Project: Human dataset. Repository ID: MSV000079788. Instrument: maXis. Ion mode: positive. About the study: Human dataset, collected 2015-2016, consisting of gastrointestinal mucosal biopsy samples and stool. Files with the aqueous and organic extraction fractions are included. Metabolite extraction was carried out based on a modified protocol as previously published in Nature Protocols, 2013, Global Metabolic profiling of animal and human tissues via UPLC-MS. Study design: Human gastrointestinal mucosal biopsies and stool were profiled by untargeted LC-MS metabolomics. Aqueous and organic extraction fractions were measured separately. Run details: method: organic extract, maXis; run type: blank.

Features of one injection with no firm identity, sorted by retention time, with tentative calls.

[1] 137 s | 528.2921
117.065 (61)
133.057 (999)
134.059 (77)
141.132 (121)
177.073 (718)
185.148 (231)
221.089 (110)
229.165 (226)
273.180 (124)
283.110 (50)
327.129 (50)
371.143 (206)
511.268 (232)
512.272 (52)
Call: Precursor loses NH3 to 511.268. Fragments with one fitting formula: 117.065 C4H9N2O2+. Formula: undetermined. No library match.

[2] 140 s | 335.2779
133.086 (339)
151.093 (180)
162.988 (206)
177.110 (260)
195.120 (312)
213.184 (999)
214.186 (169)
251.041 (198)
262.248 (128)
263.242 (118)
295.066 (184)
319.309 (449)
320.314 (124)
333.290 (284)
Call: Formula: undetermined. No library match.

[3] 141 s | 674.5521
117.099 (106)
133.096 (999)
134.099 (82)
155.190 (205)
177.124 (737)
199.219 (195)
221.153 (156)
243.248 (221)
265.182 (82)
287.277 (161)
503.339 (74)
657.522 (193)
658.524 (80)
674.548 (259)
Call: Precursor loses NH3 to 657.522. Fragments with one fitting formula: 133.096 C5H13N2O2+. Formula: undetermined. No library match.

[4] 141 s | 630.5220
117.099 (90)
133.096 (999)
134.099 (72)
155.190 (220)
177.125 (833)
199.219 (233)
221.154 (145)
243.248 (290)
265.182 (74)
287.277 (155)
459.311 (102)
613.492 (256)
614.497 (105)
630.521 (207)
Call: Precursor loses NH3 to 613.492. Fragments with one fitting formula: 133.096 C5H13N2O2+. Formula: undetermined. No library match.

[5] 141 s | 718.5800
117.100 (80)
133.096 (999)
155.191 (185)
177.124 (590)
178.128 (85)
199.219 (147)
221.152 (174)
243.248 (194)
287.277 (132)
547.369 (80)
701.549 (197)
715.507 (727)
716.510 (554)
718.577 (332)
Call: Precursor loses NH3 to 701.549. Fragments with one fitting formula: 133.096 C5H13N2O2+. Formula: undetermined. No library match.

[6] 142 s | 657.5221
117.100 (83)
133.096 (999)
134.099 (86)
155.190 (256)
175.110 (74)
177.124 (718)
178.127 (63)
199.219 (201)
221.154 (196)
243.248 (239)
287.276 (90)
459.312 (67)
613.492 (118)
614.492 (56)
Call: Fragments with one fitting formula: 133.096 C5H13N2O2+. Formula: undetermined. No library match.

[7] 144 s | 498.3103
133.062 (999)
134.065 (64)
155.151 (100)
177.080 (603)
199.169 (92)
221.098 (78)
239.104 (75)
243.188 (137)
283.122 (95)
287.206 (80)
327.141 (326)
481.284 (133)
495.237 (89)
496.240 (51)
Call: Precursor loses NH3 to 481.284. Formula: undetermined. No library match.

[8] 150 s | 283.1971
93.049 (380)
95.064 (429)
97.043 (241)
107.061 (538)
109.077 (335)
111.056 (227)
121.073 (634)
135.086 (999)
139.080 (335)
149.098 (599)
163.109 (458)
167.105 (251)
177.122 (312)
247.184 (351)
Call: Fragments with one fitting formula: 109.077 C6H9N2+. Formula: undetermined. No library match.

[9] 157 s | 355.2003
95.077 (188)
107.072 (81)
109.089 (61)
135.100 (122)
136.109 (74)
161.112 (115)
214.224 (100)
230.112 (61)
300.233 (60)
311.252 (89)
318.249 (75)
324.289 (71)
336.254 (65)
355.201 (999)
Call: Tentative composition C21H27N2O3+.

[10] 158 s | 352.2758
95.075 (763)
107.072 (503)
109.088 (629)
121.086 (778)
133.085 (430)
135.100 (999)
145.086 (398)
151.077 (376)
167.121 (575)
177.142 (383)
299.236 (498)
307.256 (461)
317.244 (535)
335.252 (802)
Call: Precursor loses CH3NO to 307.256. Fragments with one fitting formula: 135.100 C6H15O3+, 121.086 C5H13O3+. Formula: undetermined. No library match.

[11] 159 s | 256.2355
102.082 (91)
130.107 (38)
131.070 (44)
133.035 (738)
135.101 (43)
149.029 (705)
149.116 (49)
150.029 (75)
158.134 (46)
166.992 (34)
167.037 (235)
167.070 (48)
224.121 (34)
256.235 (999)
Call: Formula: undetermined. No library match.

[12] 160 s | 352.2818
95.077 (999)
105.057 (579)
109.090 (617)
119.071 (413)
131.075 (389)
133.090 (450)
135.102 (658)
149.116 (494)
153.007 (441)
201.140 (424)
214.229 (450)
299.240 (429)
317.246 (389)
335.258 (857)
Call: Precursor loses H2O + NH3 to 317.246. Fragments with one fitting formula: 149.116 C7H17O3+. Formula: undetermined. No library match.

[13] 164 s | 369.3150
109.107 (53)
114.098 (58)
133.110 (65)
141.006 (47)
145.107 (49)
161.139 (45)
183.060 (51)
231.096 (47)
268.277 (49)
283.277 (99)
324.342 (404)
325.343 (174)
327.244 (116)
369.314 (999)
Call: Fragments with one fitting formula: 161.139 C6H17N4O+, 145.107 C5H13N4O+. Formula: undetermined. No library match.

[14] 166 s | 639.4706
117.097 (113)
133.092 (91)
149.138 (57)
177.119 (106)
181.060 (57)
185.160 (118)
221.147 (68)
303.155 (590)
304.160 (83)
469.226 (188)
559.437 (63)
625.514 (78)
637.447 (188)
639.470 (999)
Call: Fragments with one fitting formula: 149.138 C5H17N4O+. Formula: undetermined. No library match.

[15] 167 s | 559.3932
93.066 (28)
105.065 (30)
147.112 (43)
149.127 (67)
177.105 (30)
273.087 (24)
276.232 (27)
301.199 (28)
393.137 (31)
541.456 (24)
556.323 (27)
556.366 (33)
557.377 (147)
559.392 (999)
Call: Fragments with one fitting formula: 149.127 C6H17N2O2+, 147.112 C6H15N2O2+. Formula: undetermined. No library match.

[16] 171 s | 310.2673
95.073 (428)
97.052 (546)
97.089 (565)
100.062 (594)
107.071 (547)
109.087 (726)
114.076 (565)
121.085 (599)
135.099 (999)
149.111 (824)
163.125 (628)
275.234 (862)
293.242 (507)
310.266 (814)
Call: Precursor loses NH3 to 293.242. Fragments with one fitting formula: 121.085 C5H13O3+. Formula: undetermined. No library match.

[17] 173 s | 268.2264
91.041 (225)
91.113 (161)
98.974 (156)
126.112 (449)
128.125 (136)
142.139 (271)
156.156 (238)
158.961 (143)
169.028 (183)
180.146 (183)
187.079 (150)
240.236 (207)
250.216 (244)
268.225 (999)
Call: Tentative composition C16H30NO2+. Much of the strong signal is not assigned to this ion.

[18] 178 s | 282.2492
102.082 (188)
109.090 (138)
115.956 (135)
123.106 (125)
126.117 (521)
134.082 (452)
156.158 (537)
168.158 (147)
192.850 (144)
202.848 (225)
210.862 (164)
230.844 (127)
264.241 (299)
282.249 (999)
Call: Formula: undetermined. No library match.

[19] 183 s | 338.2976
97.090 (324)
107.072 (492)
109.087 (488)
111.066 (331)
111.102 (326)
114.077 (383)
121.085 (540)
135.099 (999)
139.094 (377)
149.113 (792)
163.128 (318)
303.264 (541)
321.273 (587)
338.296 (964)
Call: Precursor loses NH3 to 321.273. Fragments with one fitting formula: 121.085 C5H13O3+. Formula: undetermined. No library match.

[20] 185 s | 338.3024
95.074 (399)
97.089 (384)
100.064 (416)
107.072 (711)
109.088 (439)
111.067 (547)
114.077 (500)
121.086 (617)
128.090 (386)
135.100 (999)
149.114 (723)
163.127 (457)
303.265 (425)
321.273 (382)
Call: Precursor loses H2O + NH3 to 303.265. Fragments with one fitting formula: 121.086 C5H13O3+. Formula: undetermined. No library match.

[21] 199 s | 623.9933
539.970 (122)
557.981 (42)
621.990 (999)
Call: Likely inorganic or metal-containing ion.

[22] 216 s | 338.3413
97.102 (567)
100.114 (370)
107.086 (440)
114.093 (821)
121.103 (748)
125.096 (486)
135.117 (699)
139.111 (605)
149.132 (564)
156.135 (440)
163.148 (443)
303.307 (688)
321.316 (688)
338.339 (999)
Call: Composition C22H44NO+; not identified further.

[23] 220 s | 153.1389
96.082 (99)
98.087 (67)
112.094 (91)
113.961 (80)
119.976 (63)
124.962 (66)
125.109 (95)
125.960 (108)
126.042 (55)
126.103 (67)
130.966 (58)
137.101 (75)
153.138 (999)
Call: Tentative composition C9H17N2+.

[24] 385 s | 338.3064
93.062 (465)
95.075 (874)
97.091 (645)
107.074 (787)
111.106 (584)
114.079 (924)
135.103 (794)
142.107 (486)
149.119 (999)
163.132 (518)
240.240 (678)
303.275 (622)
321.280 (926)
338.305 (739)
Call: Precursor loses NH3 to 321.280. Formula: undetermined. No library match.

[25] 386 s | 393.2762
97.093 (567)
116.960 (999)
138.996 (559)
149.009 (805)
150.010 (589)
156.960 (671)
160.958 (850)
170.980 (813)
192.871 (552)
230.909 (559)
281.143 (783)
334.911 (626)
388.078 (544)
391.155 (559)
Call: Tentative composition C22H42KO3+. Another ion of the same compound would help confirm this.

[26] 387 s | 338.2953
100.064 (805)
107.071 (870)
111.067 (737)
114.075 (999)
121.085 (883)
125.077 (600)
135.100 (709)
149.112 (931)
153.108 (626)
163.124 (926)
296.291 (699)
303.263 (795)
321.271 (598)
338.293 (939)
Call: Fragments with one fitting formula: 135.100 C6H15O3+, 121.085 C5H13O3+. Formula: undetermined. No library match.

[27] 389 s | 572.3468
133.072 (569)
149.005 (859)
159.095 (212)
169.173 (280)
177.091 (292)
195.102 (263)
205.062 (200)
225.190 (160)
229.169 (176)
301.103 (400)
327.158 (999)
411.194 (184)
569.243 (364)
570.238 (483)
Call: Formula: undetermined. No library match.

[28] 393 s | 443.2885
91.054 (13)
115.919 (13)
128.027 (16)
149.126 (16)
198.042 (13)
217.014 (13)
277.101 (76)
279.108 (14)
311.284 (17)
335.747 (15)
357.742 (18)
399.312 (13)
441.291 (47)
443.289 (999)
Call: Fragments with one fitting formula: 91.054 C7H7+. Often a marker: 91.054 (benzyl or tropylium); isomers are possible. Formula: undetermined. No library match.

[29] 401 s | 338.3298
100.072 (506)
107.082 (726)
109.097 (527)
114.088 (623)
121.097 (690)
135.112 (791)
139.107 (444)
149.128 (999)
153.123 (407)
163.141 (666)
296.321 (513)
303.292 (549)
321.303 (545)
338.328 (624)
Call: Precursor loses NH3 to 321.303, H2O + NH3 to 303.292, C2H2O to 296.321. Fragments with one fitting formula: 135.112 C5H15N2O2+. Formula: undetermined. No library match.
